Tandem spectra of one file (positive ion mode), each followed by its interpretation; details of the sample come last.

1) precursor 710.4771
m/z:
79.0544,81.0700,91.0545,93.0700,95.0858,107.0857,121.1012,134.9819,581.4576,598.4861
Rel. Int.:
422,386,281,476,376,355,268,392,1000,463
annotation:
C6H7+,C6H9+,C7H7+,C7H9+,C7H11+,C8H11+,C9H13+,-,C38H61O4+,C38H64NO4+
Call: Ion formula probably C39H69NO8P+. It comes off at 5.5 min.

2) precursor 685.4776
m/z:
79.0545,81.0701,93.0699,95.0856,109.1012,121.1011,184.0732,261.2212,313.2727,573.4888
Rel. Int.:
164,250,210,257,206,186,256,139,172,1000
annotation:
C6H7+,C6H9+,C7H9+,C7H11+,C8H13+,C9H13+,C9H12O4+•,C18H29O+,C19H37O3+,C37H65O4+
Call: [M+H]+ of C38H69O8P; a weak lead is CCC=CCC=CCC=CCCCCCCCC(=O)OC(COC(=O)CCCCCCCCCCCCCCC)COP(=O)(O)OC or something close to it. Likely class: Glycerophospholipids. It comes off at 5.2 min.
Structure candidates for C38H69O8P [M+H]+, most likely first: CCC=CCC=CCC=CCCCCCCCC(=O)OC(COC(=O)CCCCCCCCCCCCCCC)COP(=O)(O)OC, p=0.56; CCC=CCC=CCC=CCCCCCCCC(=O)OCC(COP(=O)(O)OC)OC(=O)CCCCCCCCCCCCCCC (in silico), p=0.05; not listed, p=0.39

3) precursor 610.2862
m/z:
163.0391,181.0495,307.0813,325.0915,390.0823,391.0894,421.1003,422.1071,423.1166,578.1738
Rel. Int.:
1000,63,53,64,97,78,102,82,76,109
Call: Formula candidates: C30H44NO12+ (score 0.41, explains 88%). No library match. It comes off at 2.7 min.

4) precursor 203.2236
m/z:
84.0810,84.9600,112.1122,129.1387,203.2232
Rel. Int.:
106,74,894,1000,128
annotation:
C5H10N+,-,-,C7H17N2+ loss of C3H10N2,C10H27N4+ (precursor)
Call: Likely formula C10H26N4 ([M+H]+, ion C10H27N4+). Likely class: Organonitrogen compounds. It comes off at 1.6 min.
Structure candidates for C10H26N4 [M+H]+, most likely first: Spermine, NCCCNCCCCNCCCN, p=0.30; not listed, p=0.70

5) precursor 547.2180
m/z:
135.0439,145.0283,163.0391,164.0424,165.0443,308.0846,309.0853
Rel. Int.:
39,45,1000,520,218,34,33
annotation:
-,C9H5O2+,C9H7O3+,-,-,-,-
Call: Ion formula probably C28H35O11+. Another ion of the same compound would help confirm this. It comes off at 3.1 min.

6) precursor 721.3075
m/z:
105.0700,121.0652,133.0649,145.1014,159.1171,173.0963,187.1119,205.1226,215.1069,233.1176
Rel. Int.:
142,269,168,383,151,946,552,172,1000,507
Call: Formula candidates: C36H49O15+ (score 0.76, explains 98%). The first would be C36H48O15 as [M+H]+. Under C36H49O15+: main product ions: 233.1176 C14H17O3+, 215.1069 C14H15O2+, 205.1226 C13H17O2+, 187.1119 C13H15O+, 173.0963 C12H13O+, 159.1171 C12H15+, 145.1014 C11H13+, 133.0649 C9H9O+, 121.0652 C8H9O+, 105.0700 C8H9+. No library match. It comes off at 3.8 min.

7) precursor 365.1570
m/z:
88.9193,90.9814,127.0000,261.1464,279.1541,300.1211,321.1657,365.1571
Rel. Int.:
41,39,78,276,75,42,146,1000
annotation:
-,-,C3H4NaO4+,C14H22NaO3+,-,C14H20O7+•,-,C17H26NaO7+ (precursor)
Call: Ion formula probably C17H26NaO7+. A better scan would help confirm this. It comes off at 3.4 min.

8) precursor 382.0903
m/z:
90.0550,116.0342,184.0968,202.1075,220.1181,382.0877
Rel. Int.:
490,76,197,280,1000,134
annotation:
C3H8NO2+,C4H6NO3+,C9H14NO3+,C9H16NO4+,C9H18NO5+,C15H21KNO8+ (precursor)
Call: Likely formula C15H21NO8 ([M+K]+, ion C15H21KNO8+). Another ion of the same compound would help confirm this. It comes off at 0.6 min.

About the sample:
Source: Cucumis melo (melon)
Mass spectrometer: Q Exactive
Time: 5 days
Treatment: Bacillus subtilis triple mutant alone
Material: leaves
Dataset: bacterized leaves
